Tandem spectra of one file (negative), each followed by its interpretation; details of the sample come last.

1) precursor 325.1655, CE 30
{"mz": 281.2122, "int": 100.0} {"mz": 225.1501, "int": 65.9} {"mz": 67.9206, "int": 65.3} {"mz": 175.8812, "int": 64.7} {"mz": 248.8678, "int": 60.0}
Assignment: Best ion formula, uncertain: C17H25O6-. Another ion of the same compound would help confirm this. The spectrum may be mixed. Eluted at 15.4 min.

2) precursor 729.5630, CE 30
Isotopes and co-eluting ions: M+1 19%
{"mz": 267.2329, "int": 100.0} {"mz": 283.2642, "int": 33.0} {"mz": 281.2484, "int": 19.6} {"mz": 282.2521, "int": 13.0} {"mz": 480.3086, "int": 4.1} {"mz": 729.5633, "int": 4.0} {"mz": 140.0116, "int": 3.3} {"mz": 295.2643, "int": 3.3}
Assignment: Likely the lipid PE O-36:2 (C41H80NO7P, [M-H]-). What was isolated is the M+1 isotope of that ion. Estimated probability 0.90. Eluted at 15.4 min.

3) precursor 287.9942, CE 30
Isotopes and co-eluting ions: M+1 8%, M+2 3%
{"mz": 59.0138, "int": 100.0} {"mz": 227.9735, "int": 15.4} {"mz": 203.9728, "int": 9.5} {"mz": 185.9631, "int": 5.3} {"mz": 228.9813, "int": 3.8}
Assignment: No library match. Formula candidates: C8H8N3O5P2- (100% of fragment height); C6H11NO8PS- (100% of fragment height). If right, neutral C8H9N3O5P2, [M-H]-. If C8H8N3O5P2-: assigned ions: 227.9735 C6H4N3O3P2-, 203.9728 C4H4N3O3P2-, 59.0138 C2H3O2-. Losses from the precursor: C2H4O2 to 227.9735. Eluted at 15.4 min.

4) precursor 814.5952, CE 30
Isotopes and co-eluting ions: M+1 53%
{"mz": 281.2492, "int": 100.0}[C18H33O2-] {"mz": 814.6009, "int": 94.4}[precursor] {"mz": 405.2796, "int": 72.1}[C28H37O2-] {"mz": 267.2343, "int": 64.9} {"mz": 307.2640, "int": 50.0}[C20H35O2-] {"mz": 268.2367, "int": 45.0} {"mz": 269.2384, "int": 38.8}
Assignment: Likely formula C44H84NO7P ([M+HCOO]-, ion C45H85NO9P-). This scan alone may not settle the call. Estimated probability 0.70. Eluted at 15.4 min.

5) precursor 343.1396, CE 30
{"mz": 59.0139, "int": 100.0}[C2H3O2-] {"mz": 113.0606, "int": 28.2}[C6H9O2-] {"mz": 87.0085, "int": 25.2}[C3H3O3-] {"mz": 54.0187, "int": 22.2}
Assignment: Best ion formula, uncertain: C16H23O8-. Estimated probability 0.90. The spectrum may be mixed. Eluted at 15.4 min.

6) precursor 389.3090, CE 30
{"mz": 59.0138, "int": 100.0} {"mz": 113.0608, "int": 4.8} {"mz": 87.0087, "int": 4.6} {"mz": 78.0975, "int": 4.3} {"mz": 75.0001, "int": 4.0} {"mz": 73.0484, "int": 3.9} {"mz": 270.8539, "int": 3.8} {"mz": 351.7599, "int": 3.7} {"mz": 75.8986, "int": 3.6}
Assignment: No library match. Formula candidates: C22H45O3S- (55% of fragment height). The spectrum may be mixed. Eluted at 15.4 min.

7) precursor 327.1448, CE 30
{"mz": 59.0138, "int": 100.0}[C2H3O2-] {"mz": 309.2443, "int": 83.8}
Assignment: Best ion formula, uncertain: C16H23O7-. This scan alone may not settle the call. Estimated probability 0.83. The spectrum may be mixed. Eluted at 15.4 min.

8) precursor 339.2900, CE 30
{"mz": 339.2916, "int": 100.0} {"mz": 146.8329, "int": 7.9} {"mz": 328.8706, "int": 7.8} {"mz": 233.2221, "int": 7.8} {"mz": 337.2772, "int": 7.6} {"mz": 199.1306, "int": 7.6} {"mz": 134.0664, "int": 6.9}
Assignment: Best ion formula, uncertain: C21H39O3-. This scan alone may not settle the call. The spectrum may be mixed. Eluted at 15.4 min.

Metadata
Organism: Caenorhabditis elegans
Mass spectrometer: Thermo Orbitrap ID-X Tribrid
Preparation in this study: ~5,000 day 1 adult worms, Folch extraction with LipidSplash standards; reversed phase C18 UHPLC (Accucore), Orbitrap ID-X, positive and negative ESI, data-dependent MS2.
Sample metadata: genotype: osm-8(dr170) ptr-23(dr180) double mutant; method: negative mode lipidomics, C18; medium: NGM plates with OP50, 51 mM NaCl; material: whole worms (day 1 adults); time: day 1 adult
Data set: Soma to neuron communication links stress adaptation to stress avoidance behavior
